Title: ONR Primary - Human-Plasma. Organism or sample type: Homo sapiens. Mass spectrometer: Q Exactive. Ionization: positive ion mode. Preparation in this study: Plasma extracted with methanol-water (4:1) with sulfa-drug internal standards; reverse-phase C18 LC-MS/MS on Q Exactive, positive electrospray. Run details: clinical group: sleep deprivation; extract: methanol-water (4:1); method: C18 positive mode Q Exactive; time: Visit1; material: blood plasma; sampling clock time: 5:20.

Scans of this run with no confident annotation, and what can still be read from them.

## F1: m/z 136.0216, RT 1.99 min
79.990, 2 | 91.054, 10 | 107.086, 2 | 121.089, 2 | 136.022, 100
Best ion formula, uncertain: C7H6NS+.

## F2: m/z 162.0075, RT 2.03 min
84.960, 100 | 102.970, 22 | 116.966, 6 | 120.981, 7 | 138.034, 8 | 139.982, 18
Reads as inorganic or metal-containing ion.

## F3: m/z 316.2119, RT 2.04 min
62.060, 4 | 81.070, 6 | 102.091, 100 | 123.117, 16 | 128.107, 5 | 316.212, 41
Ion C16H30NO5+, likely [M+H]+ of C16H29NO5; structure open. Class: Fatty Acyls.
Possible structures for C16H29NO5 [M+H]+ (probability): COC(=O)CCC(=O)OCCN1C(C)(C)CC(O)CC1(C)C (11%); CC1(C)CC(OC(=O)CCCC(=O)O)CC(C)(C)N1CCO (in silico) (3%); COC(=O)CCC(=O)OC1CC(C)(C)N(CCO)C(C)(C)C1 (in silico) (3%); not listed (83%)
Peak formulas, by exact mass: 316.212 precursor; 128.107 C7H14NO+ loss of C9H16O4; 123.117 C9H15+ loss of C7H15NO5; 102.091 C5H12NO+; 81.070 C6H9+; 62.060 C2H8NO+

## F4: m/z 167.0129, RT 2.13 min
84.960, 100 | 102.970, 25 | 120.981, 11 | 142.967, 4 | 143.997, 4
Reads as inorganic or metal-containing ion.

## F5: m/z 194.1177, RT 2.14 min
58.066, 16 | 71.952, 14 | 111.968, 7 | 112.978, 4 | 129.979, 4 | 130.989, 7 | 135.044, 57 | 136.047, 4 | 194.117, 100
Ion C11H16NO2+, likely [M]+ of C11H16NO2; structure open.
Possible structures for C11H16NO2 [M]+ (probability): (4-carboxyphenyl)methyl-trimethylazanium, C[N+](C)(C)Cc1ccc(C(=O)O)cc1 (48%); (3-carboxyphenyl)methyl-trimethylazanium, C[N+](C)(C)Cc1cccc(C(=O)O)c1 (3%); not listed (49%)
Peak formulas, by exact mass: 194.117 precursor; 135.044 C8H7O2+ loss of C3H9N; 58.066 C3H8N+ loss of C8H8O2

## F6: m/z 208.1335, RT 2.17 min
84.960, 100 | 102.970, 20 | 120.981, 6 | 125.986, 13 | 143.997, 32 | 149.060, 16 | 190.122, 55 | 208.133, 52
Best ion formula, uncertain: C12H18NO2+. This scan alone may not settle the call. Some main peaks are unassigned, so the spectrum may be mixed.

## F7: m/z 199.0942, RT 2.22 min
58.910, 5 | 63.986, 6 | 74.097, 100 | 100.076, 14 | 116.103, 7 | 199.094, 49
Not annotated.

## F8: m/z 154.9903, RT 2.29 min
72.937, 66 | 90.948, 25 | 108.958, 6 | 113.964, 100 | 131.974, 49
Reads as inorganic or metal-containing ion.

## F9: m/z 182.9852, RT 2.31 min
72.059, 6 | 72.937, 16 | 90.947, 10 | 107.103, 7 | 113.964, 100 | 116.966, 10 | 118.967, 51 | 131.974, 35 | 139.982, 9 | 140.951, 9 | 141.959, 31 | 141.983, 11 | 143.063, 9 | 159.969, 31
Reads as inorganic or metal-containing ion.

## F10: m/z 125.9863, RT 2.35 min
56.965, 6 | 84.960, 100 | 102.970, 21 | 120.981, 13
Reads as calcium adduct ion (CaC3H4NO2+).

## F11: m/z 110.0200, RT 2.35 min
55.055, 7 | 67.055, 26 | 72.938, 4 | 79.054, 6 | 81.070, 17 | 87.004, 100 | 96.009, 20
Reads as magnesium adduct ion (MgC2H4N3O+). This scan alone may not settle the call.

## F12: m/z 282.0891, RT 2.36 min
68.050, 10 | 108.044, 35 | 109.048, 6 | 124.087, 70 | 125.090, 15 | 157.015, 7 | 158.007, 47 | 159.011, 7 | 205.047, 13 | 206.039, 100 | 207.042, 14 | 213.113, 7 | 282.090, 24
Small ions: 124.087 C6H10N3+, 108.044 C6H6NO+, 68.050 C4H6N+.

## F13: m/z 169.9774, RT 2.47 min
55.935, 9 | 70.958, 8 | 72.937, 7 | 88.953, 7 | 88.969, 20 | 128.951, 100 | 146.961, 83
Reads as inorganic or metal-containing ion.

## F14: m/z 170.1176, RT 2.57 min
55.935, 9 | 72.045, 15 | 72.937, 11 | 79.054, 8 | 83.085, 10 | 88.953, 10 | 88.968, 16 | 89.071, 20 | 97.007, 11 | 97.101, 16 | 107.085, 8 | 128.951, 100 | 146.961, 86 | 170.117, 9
The ion is C9H16NO2+. Some main peaks are unassigned, so the spectrum may be mixed.

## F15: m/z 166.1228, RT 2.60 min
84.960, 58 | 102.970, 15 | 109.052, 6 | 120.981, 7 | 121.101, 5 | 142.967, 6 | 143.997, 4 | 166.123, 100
Best ion formula, uncertain: C10H16NO+.
